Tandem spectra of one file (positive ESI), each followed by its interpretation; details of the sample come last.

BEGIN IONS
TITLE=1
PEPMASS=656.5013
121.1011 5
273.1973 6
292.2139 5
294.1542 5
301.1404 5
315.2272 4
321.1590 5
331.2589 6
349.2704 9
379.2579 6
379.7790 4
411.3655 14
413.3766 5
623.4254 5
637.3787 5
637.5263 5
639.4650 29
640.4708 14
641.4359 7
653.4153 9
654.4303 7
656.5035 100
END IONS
Tentative formulas, best first: C37H71NO6P+ (score 0.08, explains 72%). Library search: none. RT = 25.2 min

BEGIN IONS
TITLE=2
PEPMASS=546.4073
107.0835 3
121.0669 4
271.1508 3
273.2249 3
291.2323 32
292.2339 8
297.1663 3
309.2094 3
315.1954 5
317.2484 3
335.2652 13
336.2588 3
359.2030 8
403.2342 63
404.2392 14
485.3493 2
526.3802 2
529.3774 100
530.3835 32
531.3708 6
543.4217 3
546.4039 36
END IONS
Likely formula C29H52O8 ([M+NH4]+, ion C29H56NO8+). Confidence 0.88. RT = 25.3 min.
Fragment ions: 291.2323 C19H31O2+; 359.2030 C18H31O7+; 403.2342 C20H35O8+; 529.3774 C29H53O8+; 546.4039 C29H56NO8+ (precursor)
Candidates for C29H52O8 [M+NH4]+, with the chance of each: CCCCCCC(C)(C)c1ccc(OCCOCCOCCOCCOCCOCCOCCO)cc1, p=8%; CCCCCCCCCc1ccc(OCCOCCOCCOCCOCCOCCOCCO)cc1, p=5%; not listed, p=87%

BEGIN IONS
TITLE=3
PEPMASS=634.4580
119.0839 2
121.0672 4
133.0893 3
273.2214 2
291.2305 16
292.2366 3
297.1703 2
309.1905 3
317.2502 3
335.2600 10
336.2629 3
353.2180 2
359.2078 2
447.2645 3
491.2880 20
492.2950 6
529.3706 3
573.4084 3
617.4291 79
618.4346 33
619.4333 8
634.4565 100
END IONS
[M+NH4]+ of C33H60O10; probably Nonoxynol-9, CCCCCCCCCc1ccc(OCCOCCOCCOCCOCCOCCOCCOCCOCCO)cc1 or a near isomer. Confidence 0.84. RT = 25.4 min.
Fragment ions: 291.2305 C19H31O2+; 317.2502 C21H33O2+; 335.2600 C21H35O3+; 491.2880 C24H43O10+; 617.4291 C33H61O10+; 634.4565 C33H64NO10+ (precursor)
Candidates for C33H60O10 [M+NH4]+, with the chance of each: Nonoxynol-9, CCCCCCCCCc1ccc(OCCOCCOCCOCCOCCOCCOCCOCCOCCO)cc1, p=47%; CCC(C)CCC(CC)c1ccc(OCCOCCOCCOCCOCCOCCOCCOCCOCCO)cc1, p=8%; CCC(C)CC(C)(CC)c1ccc(OCCOCCOCCOCCOCCOCCOCCOCCOCCO)cc1, p=7%; CCCCCCC(C)(C)c1ccc(OCCOCCOCCOCCOCCOCCOCCOCCOCCO)cc1, p=3%; not listed, p=35%

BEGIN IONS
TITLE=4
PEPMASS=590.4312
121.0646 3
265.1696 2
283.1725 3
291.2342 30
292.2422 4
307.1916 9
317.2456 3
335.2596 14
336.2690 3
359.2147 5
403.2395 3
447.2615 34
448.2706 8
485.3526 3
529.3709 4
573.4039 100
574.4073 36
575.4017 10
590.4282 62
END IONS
Tentative composition C31H60NO9+. Confidence 0.57. RT = 25.4 min.
Fragment ions: 291.2342 C19H31O2+; 307.1916 C18H27O4+; 447.2615 C22H39O9+; 529.3709 C29H53O8+; 573.4039 C31H57O9+; 590.4282 C31H60NO9+ (precursor)
Candidates for C31H56O9 [M+NH4]+, with the chance of each: CCCCCCCCCc1ccc(OCCOCCOCCOCCOCCOCCOCCOCCO)cc1, p=13%; CCCCCCC(C)(C)c1ccc(OCCOCCOCCOCCOCCOCCOCCOCCO)cc1, p=7%; not listed, p=80%

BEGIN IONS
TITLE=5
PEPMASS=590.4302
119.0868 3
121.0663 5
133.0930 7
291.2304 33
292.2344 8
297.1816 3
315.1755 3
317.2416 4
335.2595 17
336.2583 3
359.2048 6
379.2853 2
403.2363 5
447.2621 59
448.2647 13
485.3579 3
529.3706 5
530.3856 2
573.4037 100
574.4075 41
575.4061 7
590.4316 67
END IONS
Tentative composition C31H60NO9+. Confidence 0.57. RT = 25.5 min.
Fragment ions: 121.0663 C8H9O+; 291.2304 C19H31O2+; 359.2048 C18H31O7+; 403.2363 C20H35O8+; 447.2621 C22H39O9+; 529.3706 C29H53O8+; 573.4037 C31H57O9+; 590.4316 C31H60NO9+ (precursor)
Candidates for C31H56O9 [M+NH4]+, with the chance of each: CCCCCCCCCc1ccc(OCCOCCOCCOCCOCCOCCOCCOCCO)cc1, p=13%; CCCCCCC(C)(C)c1ccc(OCCOCCOCCOCCOCCOCCOCCOCCO)cc1, p=7%; not listed, p=80%

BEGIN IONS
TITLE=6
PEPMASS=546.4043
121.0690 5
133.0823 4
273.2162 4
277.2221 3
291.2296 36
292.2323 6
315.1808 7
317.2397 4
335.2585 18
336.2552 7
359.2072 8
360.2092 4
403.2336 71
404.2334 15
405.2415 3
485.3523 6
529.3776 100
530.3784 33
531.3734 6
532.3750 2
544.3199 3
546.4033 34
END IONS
Likely formula C29H52O8 ([M+NH4]+, ion C29H56NO8+). Confidence 0.88. RT = 25.5 min.
Fragment ions: 291.2296 C19H31O2+; 315.1808 C16H27O6+; 359.2072 C18H31O7+; 403.2336 C20H35O8+; 485.3523 C27H49O7+; 529.3776 C29H53O8+; 546.4033 C29H56NO8+ (precursor)
Candidates for C29H52O8 [M+NH4]+, with the chance of each: CCCCCCC(C)(C)c1ccc(OCCOCCOCCOCCOCCOCCOCCO)cc1, p=8%; CCCCCCCCCc1ccc(OCCOCCOCCOCCOCCOCCOCCO)cc1, p=5%; not listed, p=87%

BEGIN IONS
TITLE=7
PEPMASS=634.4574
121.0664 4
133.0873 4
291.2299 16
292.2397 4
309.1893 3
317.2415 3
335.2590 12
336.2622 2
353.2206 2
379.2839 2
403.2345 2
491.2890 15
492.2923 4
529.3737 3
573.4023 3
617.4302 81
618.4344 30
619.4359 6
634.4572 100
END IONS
[M+NH4]+ of C33H60O10; probably Nonoxynol-9, CCCCCCCCCc1ccc(OCCOCCOCCOCCOCCOCCOCCOCCOCCO)cc1 or a near isomer. Confidence 0.84. RT = 25.6 min.
Fragment ions: 121.0664 C8H9O+; 133.0873 C6H13O3+; 291.2299 C19H31O2+; 335.2590 C21H35O3+; 491.2890 C24H43O10+; 617.4302 C33H61O10+; 634.4572 C33H64NO10+ (precursor)
Candidates for C33H60O10 [M+NH4]+, with the chance of each: Nonoxynol-9, CCCCCCCCCc1ccc(OCCOCCOCCOCCOCCOCCOCCOCCOCCO)cc1, p=47%; CCC(C)CCC(CC)c1ccc(OCCOCCOCCOCCOCCOCCOCCOCCOCCO)cc1, p=8%; CCC(C)CC(C)(CC)c1ccc(OCCOCCOCCOCCOCCOCCOCCOCCOCCO)cc1, p=7%; CCCCCCC(C)(C)c1ccc(OCCOCCOCCOCCOCCOCCOCCOCCOCCO)cc1, p=3%; not listed, p=35%

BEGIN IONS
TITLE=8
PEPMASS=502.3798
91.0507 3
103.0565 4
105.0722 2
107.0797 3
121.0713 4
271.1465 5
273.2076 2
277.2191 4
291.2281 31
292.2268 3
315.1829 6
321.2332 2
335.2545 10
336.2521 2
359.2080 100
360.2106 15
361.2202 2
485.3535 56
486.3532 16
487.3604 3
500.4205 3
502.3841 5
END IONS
Likely formula C27H48O7 ([M+NH4]+, ion C27H52NO7+). A better scan would help confirm this. Confidence 0.87. RT = 25.6 min.
Fragment ions: 315.1829 C16H27O6+; 359.2080 C18H31O7+; 485.3535 C27H49O7+
Candidates for C27H48O7 [M+NH4]+, with the chance of each: CCCCCCC(C)(C)c1ccc(OCCOCCOCCOCCOCCOCCO)cc1, p=13%; CCCCCCCCCc1ccc(OCCOCCOCCOCCOCCOCCO)cc1, p=3%; not listed, p=84%

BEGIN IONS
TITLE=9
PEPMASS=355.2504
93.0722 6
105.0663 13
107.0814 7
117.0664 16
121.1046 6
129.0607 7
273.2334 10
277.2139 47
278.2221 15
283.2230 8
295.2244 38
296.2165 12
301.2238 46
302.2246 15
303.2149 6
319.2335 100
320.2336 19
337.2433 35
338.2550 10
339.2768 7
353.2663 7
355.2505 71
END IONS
Likely formula C20H34O5 ([M+H]+, ion C20H35O5+). RT = 25.6 min

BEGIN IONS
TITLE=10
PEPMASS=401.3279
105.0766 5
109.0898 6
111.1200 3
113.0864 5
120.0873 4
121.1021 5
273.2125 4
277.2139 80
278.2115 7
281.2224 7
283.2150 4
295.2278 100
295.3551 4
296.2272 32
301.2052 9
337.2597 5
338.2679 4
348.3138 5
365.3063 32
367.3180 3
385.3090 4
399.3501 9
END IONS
Precursor loses 2 H2O to 365.3063. By mass alone: 121.1021 C9H13+. No confident formula. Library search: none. RT = 25.7 min

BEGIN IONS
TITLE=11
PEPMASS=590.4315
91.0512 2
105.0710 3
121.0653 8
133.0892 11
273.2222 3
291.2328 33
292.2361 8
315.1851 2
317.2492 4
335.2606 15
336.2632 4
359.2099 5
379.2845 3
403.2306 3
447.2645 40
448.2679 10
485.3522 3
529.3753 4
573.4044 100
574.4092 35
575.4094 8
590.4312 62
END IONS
Tentative composition C31H60NO9+. Confidence 0.57. RT = 25.7 min.
Fragment ions: 121.0653 C8H9O+; 291.2328 C19H31O2+; 359.2099 C18H31O7+; 447.2645 C22H39O9+; 529.3753 C29H53O8+; 573.4044 C31H57O9+; 590.4312 C31H60NO9+ (precursor)
Candidates for C31H56O9 [M+NH4]+, with the chance of each: CCCCCCCCCc1ccc(OCCOCCOCCOCCOCCOCCOCCOCCO)cc1, p=13%; CCCCCCC(C)(C)c1ccc(OCCOCCOCCOCCOCCOCCOCCOCCO)cc1, p=7%; not listed, p=80%

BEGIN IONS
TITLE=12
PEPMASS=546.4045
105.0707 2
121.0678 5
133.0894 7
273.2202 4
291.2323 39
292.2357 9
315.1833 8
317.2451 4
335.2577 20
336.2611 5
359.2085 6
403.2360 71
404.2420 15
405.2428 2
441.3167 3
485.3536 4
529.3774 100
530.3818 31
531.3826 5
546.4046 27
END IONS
Likely formula C29H52O8 ([M+NH4]+, ion C29H56NO8+). Likely class: Benzene and substituted derivatives. Confidence 0.89. RT = 25.7 min.
Fragment ions: 291.2323 C19H31O2+; 315.1833 C16H27O6+; 359.2085 C18H31O7+; 403.2360 C20H35O8+; 529.3774 C29H53O8+; 546.4046 C29H56NO8+ (precursor)
Candidates for C29H52O8 [M+NH4]+, with the chance of each: CCCCCCC(C)(C)c1ccc(OCCOCCOCCOCCOCCOCCOCCO)cc1, p=8%; CCCCCCCCCc1ccc(OCCOCCOCCOCCOCCOCCOCCO)cc1, p=5%; not listed, p=87%

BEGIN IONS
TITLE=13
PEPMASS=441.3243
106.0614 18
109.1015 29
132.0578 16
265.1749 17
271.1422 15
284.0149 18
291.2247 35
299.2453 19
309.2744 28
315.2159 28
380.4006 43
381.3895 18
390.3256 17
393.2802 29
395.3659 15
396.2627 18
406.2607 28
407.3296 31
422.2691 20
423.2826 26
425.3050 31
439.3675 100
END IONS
Tentative composition C25H45O6+. Another ion of the same compound would help confirm this. Much of the strong signal is not assigned to this ion. RT = 25.8 min

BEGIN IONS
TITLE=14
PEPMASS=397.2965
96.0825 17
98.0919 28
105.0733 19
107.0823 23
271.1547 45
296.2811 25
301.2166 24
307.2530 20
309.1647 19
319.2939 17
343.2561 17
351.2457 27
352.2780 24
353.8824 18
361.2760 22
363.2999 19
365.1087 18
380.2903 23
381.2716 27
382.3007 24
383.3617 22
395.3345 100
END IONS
Precursor loses 2 H2O to 361.2760. By mass alone: 96.0825 C6H10N+. No confident formula. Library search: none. RT = 25.8 min

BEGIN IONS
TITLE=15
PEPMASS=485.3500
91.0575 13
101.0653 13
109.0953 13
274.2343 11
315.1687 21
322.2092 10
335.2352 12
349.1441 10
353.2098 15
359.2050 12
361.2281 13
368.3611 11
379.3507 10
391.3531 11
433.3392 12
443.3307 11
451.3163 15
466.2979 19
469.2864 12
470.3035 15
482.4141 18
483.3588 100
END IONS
Tentative composition C27H49O7+. Another ion of the same compound would help confirm this. Much of the strong signal is not assigned to this ion. RT = 25.8 min

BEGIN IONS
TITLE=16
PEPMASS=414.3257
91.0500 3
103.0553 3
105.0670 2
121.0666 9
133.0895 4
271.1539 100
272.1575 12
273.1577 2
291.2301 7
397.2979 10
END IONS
Tentatively CCCCCCC(C)(C)c1ccc(OCCOCCOCCOCCO)cc1 or a related isomer (C23H40O5, [M+NH4]+). Confidence 0.51. RT = 26.0 min.
Fragment ions: 121.0666 C8H9O+; 271.1539 C14H23O5+; 397.2979 C23H41O5+
Candidates for C23H40O5 [M+NH4]+, with the chance of each: CCCCCCC(C)(C)c1ccc(OCCOCCOCCOCCO)cc1, p=41%; not listed, p=59%

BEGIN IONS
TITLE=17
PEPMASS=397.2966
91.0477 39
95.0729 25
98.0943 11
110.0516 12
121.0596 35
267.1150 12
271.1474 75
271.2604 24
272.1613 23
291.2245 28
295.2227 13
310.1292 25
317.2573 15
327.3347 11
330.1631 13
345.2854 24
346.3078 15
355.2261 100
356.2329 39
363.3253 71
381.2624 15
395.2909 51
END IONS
Tentative composition C23H41O5+. Another ion of the same compound would help confirm this. Much of the strong signal is not assigned to this ion. RT = 26.0 min

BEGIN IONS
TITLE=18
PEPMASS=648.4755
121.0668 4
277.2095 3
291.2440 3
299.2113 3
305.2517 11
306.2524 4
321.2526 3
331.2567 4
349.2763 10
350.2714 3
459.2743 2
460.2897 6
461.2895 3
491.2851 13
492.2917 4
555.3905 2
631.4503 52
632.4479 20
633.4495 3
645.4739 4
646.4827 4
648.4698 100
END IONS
Tentative composition C34H66NO10+. A better scan would help confirm this. RT = 26.4 min

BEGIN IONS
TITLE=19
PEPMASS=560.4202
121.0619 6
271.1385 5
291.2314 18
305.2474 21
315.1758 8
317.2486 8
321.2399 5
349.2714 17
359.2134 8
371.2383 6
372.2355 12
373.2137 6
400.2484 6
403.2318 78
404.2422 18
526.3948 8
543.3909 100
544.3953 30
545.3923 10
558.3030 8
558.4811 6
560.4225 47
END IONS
Likely formula C30H54O8 ([M+NH4]+, ion C30H58NO8+). Confidence 0.76. RT = 26.6 min.
Fragment ions: 271.1385 C10H23O8+; 291.2314 C19H31O2+; 305.2474 C20H33O2+; 372.2355 C19H34NO6+; 403.2318 C20H35O8+; 543.3909 C30H55O8+; 560.4225 C30H58NO8+ (precursor)

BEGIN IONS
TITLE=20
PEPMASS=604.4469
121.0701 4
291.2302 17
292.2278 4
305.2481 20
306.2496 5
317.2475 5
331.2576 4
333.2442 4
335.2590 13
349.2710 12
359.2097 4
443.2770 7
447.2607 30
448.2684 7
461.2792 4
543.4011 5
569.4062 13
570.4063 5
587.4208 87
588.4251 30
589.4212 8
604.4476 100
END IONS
Tentative composition C32H62NO9+. Confidence 0.61. RT = 26.7 min.
Fragment ions: 291.2302 C19H31O2+; 292.2278 C18H30NO2+; 305.2481 C20H33O2+; 317.2475 C21H33O2+; 359.2097 C18H31O7+; 447.2607 C22H39O9+; 461.2792 C23H41O9+; 569.4062 C32H57O8+; 570.4063 C31H56NO8+; 587.4208 C32H59O9+; 604.4476 C32H62NO9+ (precursor)
Candidates for C32H58O9 [M+NH4]+, with the chance of each: CCCCCCCCCCc1ccc(OCCOCCOCCOCCOCCOCCOCCOCCO)cc1 (in silico), p=16%; not listed, p=84%

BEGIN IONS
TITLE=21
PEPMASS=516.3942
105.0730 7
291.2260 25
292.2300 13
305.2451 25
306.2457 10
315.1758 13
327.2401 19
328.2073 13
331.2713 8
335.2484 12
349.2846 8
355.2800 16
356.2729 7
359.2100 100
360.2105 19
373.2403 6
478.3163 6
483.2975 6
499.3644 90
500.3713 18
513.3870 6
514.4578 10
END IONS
Likely formula C28H50O7 ([M+NH4]+, ion C28H54NO7+). A better scan would help confirm this. Confidence 0.84. RT = 26.8 min.
Fragment ions: 359.2100 C18H31O7+; 499.3644 C28H51O7+
Candidates for C28H50O7 [M+NH4]+, with the chance of each: CCCCCCCCCCc1ccc(OCCOCCOCCOCCOCCOCCO)cc1, p=15%; not listed, p=85%

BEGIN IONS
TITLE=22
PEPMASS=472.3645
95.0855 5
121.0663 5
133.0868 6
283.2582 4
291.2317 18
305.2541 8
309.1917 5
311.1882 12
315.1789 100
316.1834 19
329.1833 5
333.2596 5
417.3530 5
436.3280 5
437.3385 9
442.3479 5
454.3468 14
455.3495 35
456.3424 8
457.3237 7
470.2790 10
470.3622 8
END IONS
Likely formula C26H46O6 ([M+NH4]+, ion C26H50NO6+). A better scan would help confirm this. Confidence 0.72. RT = 26.8 min.
Fragment ions: 95.0855 C7H11+; 121.0663 C8H9O+; 315.1789 C16H27O6+

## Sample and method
Source: Micromonospora aurantiaca
MS platform: micrOTOF-Q II
Preparation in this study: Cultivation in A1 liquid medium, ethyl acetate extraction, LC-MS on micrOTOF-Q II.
This injection: medium: A1 liquid medium; extract: ethyl acetate; material: culture extract
Dataset: Dataset Creation from GNPS Molcular Networking - LOTE03
Tags: Marine, Bacteria
